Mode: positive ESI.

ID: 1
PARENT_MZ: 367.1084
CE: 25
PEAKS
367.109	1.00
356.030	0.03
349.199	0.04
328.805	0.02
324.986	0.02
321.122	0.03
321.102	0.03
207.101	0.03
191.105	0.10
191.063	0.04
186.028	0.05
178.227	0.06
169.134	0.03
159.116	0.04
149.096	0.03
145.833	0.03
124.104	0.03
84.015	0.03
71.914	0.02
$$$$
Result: Mass differences fit CH2O2 to 321.102. Small ions: 169.134 C9H17N2O+, 149.096 C10H13O+.

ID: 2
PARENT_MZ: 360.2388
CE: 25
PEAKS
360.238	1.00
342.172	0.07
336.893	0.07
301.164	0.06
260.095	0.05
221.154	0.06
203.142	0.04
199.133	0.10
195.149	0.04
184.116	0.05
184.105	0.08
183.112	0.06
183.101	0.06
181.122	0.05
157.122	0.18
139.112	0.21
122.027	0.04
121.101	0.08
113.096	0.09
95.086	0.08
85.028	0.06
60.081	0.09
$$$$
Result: Ion formula probably C18H34NO6+.
Fragment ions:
  60.081: C3H10N+
  85.028: C4H5O2+
  95.086: C7H11+
  113.096: C7H13O+
  121.101: C9H13+
  139.112: C9H15O+
  157.122: C9H17O2+
  181.122: C11H17O2+
  183.101: C10H15O3+
  199.133: C11H19O3+
  360.238: C18H34NO6+ (precursor)

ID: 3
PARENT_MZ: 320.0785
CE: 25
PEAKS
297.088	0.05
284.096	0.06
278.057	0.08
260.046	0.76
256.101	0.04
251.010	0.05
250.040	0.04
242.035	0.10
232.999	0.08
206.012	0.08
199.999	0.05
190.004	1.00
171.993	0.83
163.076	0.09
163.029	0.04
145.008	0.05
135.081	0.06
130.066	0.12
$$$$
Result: Small ions: 135.081 C9H11O+, 130.066 C9H8N+.

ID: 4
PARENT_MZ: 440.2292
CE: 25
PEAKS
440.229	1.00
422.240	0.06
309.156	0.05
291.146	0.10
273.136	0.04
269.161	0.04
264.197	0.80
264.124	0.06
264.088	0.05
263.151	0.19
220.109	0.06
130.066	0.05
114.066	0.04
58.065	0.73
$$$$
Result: C22H34NO8+; most likely C22H33NO8 as [M+H]+. No structure assigned.
Candidates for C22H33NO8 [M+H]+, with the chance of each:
  CN(C)CC(c1ccc(OC2OC(C(=O)O)C(O)C(O)C2O)cc1)C1(O)CCCCC1, p=50%
  not listed, p=50%
Fragment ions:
  58.065: C3H8N+
  130.066: C9H8N+
  264.088: C13H14NO5+
  264.124: C14H18NO4+
  264.197: C16H26NO2+
  291.146: C16H21NO4+•
  440.229: C22H34NO8+ (precursor)

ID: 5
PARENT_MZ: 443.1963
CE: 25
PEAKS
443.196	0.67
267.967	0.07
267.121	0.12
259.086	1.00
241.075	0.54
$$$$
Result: Ranked ion formulas (unconfirmed): C19H31N4O6S+ 0.33.

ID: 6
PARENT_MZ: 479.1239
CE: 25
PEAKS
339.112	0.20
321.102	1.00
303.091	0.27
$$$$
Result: Ranked ion formulas (unconfirmed): C20H23N4O8S+ 0.15.

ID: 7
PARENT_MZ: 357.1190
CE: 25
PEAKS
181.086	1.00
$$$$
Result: Mass differences fit C6H8O6 to 181.086. Ranked ion formulas (unconfirmed): C17H17N4O5+ 0.09.

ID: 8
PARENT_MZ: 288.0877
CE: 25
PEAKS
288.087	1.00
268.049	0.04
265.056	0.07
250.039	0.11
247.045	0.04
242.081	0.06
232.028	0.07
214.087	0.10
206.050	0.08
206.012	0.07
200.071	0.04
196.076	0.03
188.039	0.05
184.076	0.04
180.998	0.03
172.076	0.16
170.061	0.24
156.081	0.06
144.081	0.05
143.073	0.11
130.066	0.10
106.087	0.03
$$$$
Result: Mass differences fit CH2O2 to 242.081, C2H2O3 to 214.087. Small ions: 156.081 C11H10N+, 144.081 C10H10N+, 130.066 C9H8N+, 106.087 C4H12NO2+. Often a marker: 130.066 (indole methylene); isomers are possible.

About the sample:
Study organism: Homo sapiens
Dataset: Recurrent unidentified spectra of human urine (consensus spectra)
